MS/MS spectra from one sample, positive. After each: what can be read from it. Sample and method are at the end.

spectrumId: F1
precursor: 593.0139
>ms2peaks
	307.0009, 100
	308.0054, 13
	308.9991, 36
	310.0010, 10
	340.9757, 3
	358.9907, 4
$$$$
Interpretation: Tentative composition C20H18Cl2N8NaO4S2+. What was isolated is the M+2 isotope of that ion. Observed at 215 s.

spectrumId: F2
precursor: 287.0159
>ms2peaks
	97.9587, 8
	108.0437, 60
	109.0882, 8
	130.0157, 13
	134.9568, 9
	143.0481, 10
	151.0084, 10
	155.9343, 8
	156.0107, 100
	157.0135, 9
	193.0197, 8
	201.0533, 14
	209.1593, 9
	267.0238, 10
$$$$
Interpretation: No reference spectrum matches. Ranked ion formulas (unconfirmed): C10H11N2O4S2+, score 0.28. Observed at 246 s.

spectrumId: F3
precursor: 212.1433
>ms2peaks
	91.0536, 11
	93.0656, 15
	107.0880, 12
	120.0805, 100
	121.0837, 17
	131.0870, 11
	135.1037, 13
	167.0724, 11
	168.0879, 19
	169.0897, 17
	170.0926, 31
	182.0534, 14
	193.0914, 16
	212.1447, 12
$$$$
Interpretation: Ion C15H18N+, likely [M+H]+ of C15H17N; structure open. Some main peaks are unassigned, so the spectrum may be mixed. Observed at 603 s.

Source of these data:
Sample origin: Homo sapiens
MS platform: maXis
This injection: a blank or control run
Study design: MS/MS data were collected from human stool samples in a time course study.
Method: maXis instrument, MS/MS
Material: stool
Project: Human Stool Study from Human Stool
Repository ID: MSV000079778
